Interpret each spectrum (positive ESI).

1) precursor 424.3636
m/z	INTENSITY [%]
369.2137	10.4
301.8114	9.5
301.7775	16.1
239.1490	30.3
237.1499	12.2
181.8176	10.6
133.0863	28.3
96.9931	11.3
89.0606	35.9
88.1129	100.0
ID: Ion formula C22H50NO6+; adduct and structure open. This scan alone may not settle the call. Estimated probability 0.97. The spectrum may be mixed. Observed at 3.1 min. Energy setting: 40.

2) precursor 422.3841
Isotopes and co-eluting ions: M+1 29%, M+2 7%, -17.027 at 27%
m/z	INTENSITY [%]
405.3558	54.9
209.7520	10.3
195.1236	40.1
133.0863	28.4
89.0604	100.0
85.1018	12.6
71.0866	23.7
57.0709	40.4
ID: Likely 2-[2-[2-(2-pentadecoxyethoxy)ethoxy]ethoxy]ethanol, CCCCCCCCCCCCCCCOCCOCCOCCOCCO or a close isomer (C23H48O5, [M+NH4]+). Likely class: Organooxygen compounds. Estimated probability 0.71. Observed at 3.2 min. Energy setting: 40.
Chance of each structure for C23H48O5 [M+NH4]+: 2-[2-[2-(2-pentadecoxyethoxy)ethoxy]ethoxy]ethanol, CCCCCCCCCCCCCCCOCCOCCOCCOCCO 0.71; not listed 0.29

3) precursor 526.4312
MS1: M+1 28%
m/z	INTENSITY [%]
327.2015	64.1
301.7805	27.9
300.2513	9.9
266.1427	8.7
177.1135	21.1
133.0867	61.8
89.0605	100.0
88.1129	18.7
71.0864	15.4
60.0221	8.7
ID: Ion C27H60NO8+, likely [M+NH4]+ of C27H56O8; structure open. Likely class: Organooxygen compounds. Estimated probability 0.85. Observed at 3.2 min. Energy setting: 40.
Chance of each structure for C27H56O8 [M+NH4]+: CCCCCCCCCCCCCOCCOCCOCCOCCOCCOCCOCCO 0.26; CCCCCCCCCCCC(C)OCCOCCOCCOCCOCCOCCOCCO (in silico) 0.06; not listed 0.68

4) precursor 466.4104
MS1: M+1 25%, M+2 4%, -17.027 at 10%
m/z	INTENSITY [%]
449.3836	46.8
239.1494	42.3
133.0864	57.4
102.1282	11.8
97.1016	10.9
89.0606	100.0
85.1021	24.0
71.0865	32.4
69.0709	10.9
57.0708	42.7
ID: [M+NH4]+ of C25H52O6; a weak lead is CCCCCCCCCCCCCCCOCCOCCOCCOCCOCCO or something close to it. Likely class: Organooxygen compounds. Estimated probability 0.56. Observed at 3.2 min. Energy setting: 40.
Chance of each structure for C25H52O6 [M+NH4]+: CCCCCCCCCCCCCCCOCCOCCOCCOCCOCCO 0.56; not listed 0.44

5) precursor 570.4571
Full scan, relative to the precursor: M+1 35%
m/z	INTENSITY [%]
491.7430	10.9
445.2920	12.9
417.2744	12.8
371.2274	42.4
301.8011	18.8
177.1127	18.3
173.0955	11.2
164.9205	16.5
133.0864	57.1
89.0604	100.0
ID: Ion C29H64NO9+, likely [M+NH4]+ of C29H60O9; structure open. This scan alone may not settle the call. Estimated probability 0.80. Observed at 3.2 min. Energy setting: 40.
Chance of each structure for C29H60O9 [M+NH4]+: CCCCCCCCCCCCCOCCOCCOCCOCCOCCOCCOCCOCCO 0.24; CCCCCCCCCCCC(C)OCCOCCOCCOCCOCCOCCOCCOCCO 0.07; CC(C)CCCCCCCCCCOCCOCCOCCOCCOCCOCCOCCOCCO 0.05; not listed 0.64

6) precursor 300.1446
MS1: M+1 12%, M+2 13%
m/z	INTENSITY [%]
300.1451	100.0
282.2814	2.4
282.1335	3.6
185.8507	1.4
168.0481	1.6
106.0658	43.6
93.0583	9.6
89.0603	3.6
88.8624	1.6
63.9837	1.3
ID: Low-mass fragments fit 106.0658 C7H8N+, 89.0603 C4H9O2+. Tentative formulas, best first: C14H22NO6+ 0.91. The first would be C14H21NO6 as [M+H]+. Observed at 3.2 min. Energy setting: 40.

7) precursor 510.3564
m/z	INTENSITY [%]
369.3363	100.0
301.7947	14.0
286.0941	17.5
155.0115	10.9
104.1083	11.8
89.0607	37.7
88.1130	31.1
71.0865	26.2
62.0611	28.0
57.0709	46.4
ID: Ion formula C25H53NO7P+; adduct and structure open. Likely class: Glycerophospholipids. Estimated probability 0.92. The spectrum may be mixed. Observed at 3.2 min. Energy setting: 40.

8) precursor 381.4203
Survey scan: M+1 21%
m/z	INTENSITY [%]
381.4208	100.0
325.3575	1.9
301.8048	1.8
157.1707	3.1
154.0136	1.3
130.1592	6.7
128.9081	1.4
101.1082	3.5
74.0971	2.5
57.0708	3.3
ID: Ion C25H53N2+, likely [M+H]+ of C25H52N2; structure open. Likely class: Organonitrogen compounds. Estimated probability 0.84. Observed at 3.1 min. Energy setting: 40.

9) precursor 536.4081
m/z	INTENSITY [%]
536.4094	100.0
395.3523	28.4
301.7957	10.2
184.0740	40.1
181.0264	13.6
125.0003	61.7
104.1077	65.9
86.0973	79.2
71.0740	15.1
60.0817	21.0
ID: Ion C28H59NO6P+, likely [M+H]+ of C28H58NO6P; structure open. Likely class: Glycerophospholipids. Estimated probability 0.89. The spectrum may be mixed. Observed at 3.3 min. Energy setting: 40.
Chance of each structure for C28H58NO6P [M+H]+: CCCCCCCCCCCCCCCCCCOCC(CP(=O)([O-])OCC[N+](C)(C)C)OC(C)=O 0.06; CCCCCCCCCCCCC=CCCCCCOCC(COP(=O)([O-])OCC[N+](C)(C)C)OC 0.05; not listed 0.89

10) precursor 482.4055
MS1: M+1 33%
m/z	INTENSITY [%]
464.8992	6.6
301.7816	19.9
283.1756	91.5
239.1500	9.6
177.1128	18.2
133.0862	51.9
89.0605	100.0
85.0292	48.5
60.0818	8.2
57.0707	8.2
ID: Ion C25H56NO7+, likely [M+NH4]+ of C25H52O7; structure open. Likely class: Organooxygen compounds. Estimated probability 0.89. Observed at 3.3 min. Energy setting: 40.
Chance of each structure for C25H52O7 [M+NH4]+: CCCCCCCCCCCCCOCCOCCOCCOCCOCCOCCO 0.28; CCCCCCCCCCCC(C)OCCOCCOCCOCCOCCOCCO (in silico) 0.06; not listed 0.66

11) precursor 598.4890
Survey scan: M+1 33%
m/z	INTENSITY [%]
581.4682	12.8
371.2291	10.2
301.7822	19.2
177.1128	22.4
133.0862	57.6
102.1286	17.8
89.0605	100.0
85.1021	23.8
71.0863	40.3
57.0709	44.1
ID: [M+NH4]+ of C31H64O9; a weak lead is CCCCCCCCCCCCCCCOCCOCCOCCOCCOCCOCCOCCOCCO or something close to it. Likely class: Organooxygen compounds. Estimated probability 0.61. Observed at 3.1 min. Energy setting: 40.
Chance of each structure for C31H64O9 [M+NH4]+: CCCCCCCCCCCCCCCOCCOCCOCCOCCOCCOCCOCCOCCO 0.61; not listed 0.39

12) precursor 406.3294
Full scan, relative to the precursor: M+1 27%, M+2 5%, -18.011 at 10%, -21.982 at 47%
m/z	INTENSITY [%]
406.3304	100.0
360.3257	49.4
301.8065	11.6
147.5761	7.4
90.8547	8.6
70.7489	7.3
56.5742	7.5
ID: Losses from the precursor: CH2O2 to 360.3257. Best ion formula, uncertain: C23H45NNaO3+. Estimated probability 0.73. Observed at 3.2 min. Energy setting: 40.

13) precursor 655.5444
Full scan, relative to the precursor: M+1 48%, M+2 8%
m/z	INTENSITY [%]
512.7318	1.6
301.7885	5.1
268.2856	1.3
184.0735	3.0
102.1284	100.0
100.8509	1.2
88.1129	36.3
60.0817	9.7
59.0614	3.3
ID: Low-mass fragments fit 102.1284 C6H16N+, 88.1129 C5H14N+, 60.0817 C3H10N+. Observed at 3.2 min. Energy setting: 40.

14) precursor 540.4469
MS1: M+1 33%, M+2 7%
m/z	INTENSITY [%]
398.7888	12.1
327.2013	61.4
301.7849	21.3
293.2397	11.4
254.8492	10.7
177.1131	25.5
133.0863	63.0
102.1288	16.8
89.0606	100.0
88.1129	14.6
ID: [M+NH4]+ of C28H58O8; a weak lead is CCCCCCCCCCCCCCOCCOCCOCCOCCOCCOCCOCCO or something close to it. Estimated probability 0.58. Observed at 3.2 min. Energy setting: 40.
Chance of each structure for C28H58O8 [M+NH4]+: CCCCCCCCCCCCCCOCCOCCOCCOCCOCCOCCOCCO 0.58; not listed 0.42

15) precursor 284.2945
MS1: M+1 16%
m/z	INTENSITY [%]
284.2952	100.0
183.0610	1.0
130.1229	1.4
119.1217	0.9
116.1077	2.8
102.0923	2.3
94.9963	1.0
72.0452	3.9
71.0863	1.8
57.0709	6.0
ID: Assigned ions: 130.1229 C7H16NO+, 116.1077 C6H14NO+, 102.0923 C5H12NO+, 72.0452 C3H6NO+, 71.0863 C5H11+, 57.0709 C4H9+. [M+H]+ of C18H37NO; a weak lead is N,N-dimethylhexadecanamide, CCCCCCCCCCCCCCCC(=O)N(C)C or something close to it. Likely class: Fatty Acyls. Estimated probability 0.61. Observed at 3.2 min. Energy setting: 40.
Chance of each structure for C18H37NO [M+H]+: N,N-dimethylhexadecanamide, CCCCCCCCCCCCCCCC(=O)N(C)C 0.61; not listed 0.39

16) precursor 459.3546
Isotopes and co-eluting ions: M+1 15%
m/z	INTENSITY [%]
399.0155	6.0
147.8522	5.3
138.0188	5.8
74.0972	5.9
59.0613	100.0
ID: Low-mass fragments fit 74.0972 C4H12N+, 59.0613 C2H7N2+. Observed at 3.2 min. Energy setting: 40.

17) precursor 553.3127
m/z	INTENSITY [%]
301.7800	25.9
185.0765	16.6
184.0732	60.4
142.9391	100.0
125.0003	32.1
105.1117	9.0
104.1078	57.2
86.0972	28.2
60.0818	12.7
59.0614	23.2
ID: Low-mass fragments fit 104.1078 C5H14NO+, 86.0972 C5H12N+. The spectrum may be mixed. Observed at 3.2 min. Energy setting: 40.

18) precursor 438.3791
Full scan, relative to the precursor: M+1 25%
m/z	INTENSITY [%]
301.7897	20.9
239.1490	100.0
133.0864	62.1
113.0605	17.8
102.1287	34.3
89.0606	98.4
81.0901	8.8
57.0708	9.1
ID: Fragments: 113.0605 C6H9O2+, 57.0708 C4H9+. Best ion formula, uncertain: C23H52NO6+. Likely class: Organooxygen compounds. Estimated probability 0.75. Observed at 3.2 min. Energy setting: 40.

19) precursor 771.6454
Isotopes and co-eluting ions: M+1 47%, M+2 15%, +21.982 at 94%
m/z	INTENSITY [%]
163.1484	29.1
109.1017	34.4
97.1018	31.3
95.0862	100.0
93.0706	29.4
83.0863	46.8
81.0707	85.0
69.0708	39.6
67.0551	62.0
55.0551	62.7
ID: Low-mass fragments fit 109.1017 C8H13+, 97.1018 C7H13+, 95.0862 C7H11+, 83.0863 C6H11+, 81.0707 C6H9+, 69.0708 C5H9+, 67.0551 C5H7+, 55.0551 C4H7+. Observed at 3.1 min. Energy setting: 40.

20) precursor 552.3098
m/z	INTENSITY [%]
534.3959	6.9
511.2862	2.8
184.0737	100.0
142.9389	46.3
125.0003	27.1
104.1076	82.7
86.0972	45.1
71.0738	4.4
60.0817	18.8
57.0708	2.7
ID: Low-mass fragments fit 104.1076 C5H14NO+, 86.0972 C5H12N+, 60.0817 C3H10N+. The spectrum may be mixed. Observed at 3.1 min. Energy setting: 40.

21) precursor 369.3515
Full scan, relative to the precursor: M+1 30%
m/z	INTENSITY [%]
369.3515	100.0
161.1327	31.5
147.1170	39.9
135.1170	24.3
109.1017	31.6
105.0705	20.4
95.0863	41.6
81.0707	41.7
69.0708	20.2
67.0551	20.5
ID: Low-mass fragments fit 109.1017 C8H13+, 105.0705 C8H9+, 95.0863 C7H11+, 81.0707 C6H9+, 69.0708 C5H9+, 67.0551 C5H7+. Observed at 3.2 min. Energy setting: 40.

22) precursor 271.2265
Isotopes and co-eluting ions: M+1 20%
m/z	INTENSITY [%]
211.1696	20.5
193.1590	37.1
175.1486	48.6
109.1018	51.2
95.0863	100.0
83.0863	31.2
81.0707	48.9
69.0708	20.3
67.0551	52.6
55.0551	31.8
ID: Peaks explained: 95.0863 C7H11+, 67.0551 C5H7+. Ion C16H31O3+, likely [M+H]+ of C16H30O3; structure open. Estimated probability 0.75. Observed at 3.1 min. Energy setting: 40.

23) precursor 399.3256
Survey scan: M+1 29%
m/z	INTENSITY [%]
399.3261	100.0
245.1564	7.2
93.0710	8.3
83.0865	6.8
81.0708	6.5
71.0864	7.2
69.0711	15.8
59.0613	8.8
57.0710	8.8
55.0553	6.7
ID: Best ion formula, uncertain: C27H43O2+. Estimated probability 0.75. Observed at 3.3 min. Energy setting: 40.
Chance of each structure for C27H42O2 [M+H]+: CCCCCC1CCC(C(=O)Oc2ccc(C3CCC(CCC)CC3)cc2)CC1 0.12; CCCCCC1CCC(C2CCC(C(=O)Oc3ccc(CCC)cc3)CC2)CC1 0.07; CCCCCCC1CCC(C2CCC(C(=O)Oc3ccc(CC)cc3)CC2)CC1 0.03; not listed 0.78

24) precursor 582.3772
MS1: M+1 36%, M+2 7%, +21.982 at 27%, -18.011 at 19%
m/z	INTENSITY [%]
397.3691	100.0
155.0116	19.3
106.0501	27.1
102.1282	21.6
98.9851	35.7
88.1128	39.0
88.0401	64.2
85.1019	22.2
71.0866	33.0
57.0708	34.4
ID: Assigned ions: 397.3691 C25H49O3+, 88.0401 C3H6NO2+. A weak lead: LPS 22:0, C28H56NO9P, [M+H]+. Estimated probability 0.51. Observed at 3.3 min. Energy setting: 40.

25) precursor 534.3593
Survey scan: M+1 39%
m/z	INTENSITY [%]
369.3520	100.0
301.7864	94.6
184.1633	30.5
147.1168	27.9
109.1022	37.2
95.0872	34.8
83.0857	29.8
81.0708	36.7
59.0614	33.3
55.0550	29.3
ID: Low-mass fragments fit 109.1022 C8H13+, 83.0857 C6H11+, 81.0708 C6H9+, 55.0550 C4H7+. Observed at 3.2 min. Energy setting: 40.

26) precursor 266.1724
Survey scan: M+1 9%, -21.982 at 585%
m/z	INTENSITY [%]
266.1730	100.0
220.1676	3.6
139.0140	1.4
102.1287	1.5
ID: Losses from the precursor: CH2O2 to 220.1676. Main product ions: 220.1676 C12H23NNaO+, 102.1287 C6H16N+. Best ion formula, uncertain: C13H25NNaO3+. Estimated probability 0.68. Observed at 3.1 min. Energy setting: 40.

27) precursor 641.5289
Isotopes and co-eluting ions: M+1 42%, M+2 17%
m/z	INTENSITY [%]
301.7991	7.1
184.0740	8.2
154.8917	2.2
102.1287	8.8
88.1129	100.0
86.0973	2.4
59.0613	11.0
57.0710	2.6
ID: Low-mass fragments fit 102.1287 C6H16N+, 88.1129 C5H14N+. Observed at 3.2 min. Energy setting: 40.

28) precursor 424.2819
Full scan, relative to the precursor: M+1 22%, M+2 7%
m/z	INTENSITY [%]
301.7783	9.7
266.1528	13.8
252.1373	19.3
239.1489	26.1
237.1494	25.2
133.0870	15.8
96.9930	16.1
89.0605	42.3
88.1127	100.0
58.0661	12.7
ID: Best ion formula, uncertain: C22H43KNO4+. Another ion of the same compound would help confirm this. Estimated probability 0.75. Observed at 3.1 min. Energy setting: 40.

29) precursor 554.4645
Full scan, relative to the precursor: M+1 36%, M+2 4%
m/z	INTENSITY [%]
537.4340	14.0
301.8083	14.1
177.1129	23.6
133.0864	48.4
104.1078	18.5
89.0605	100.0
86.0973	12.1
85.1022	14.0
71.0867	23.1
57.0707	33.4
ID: Main product ions: 85.1022 C6H13+, 71.0867 C5H11+, 57.0707 C4H9+. [M+NH4]+ of C29H60O8; a weak lead is CCCCCCCCCCCCCCCOCCOCCOCCOCCOCCOCCOCCO or something close to it. Likely class: Organooxygen compounds. Estimated probability 0.61. Observed at 3.1 min. Energy setting: 40.
Chance of each structure for C29H60O8 [M+NH4]+: CCCCCCCCCCCCCCCOCCOCCOCCOCCOCCOCCOCCO 0.61; not listed 0.39

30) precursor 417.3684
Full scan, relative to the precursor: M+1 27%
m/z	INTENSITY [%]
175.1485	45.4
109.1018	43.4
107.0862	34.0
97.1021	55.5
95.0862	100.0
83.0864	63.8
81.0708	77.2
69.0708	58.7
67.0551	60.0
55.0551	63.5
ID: Tentative formulas, best first: C23H49N2O4+ 0.73. If C23H49N2O4+: fragments: 95.0862 C7H11+, 83.0864 C6H11+, 81.0708 C6H9+, 69.0708 C5H9+, 67.0551 C5H7+, 55.0551 C4H7+. Observed at 3.1 min. Energy setting: 40.

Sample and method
Species: Homo sapiens
MS platform: Thermo Q Exactive HF hybrid Orbitrap
Material: A549 cells
Strain: A549
Treatment: mock infection (DMEM only)
Time: 4 days
Data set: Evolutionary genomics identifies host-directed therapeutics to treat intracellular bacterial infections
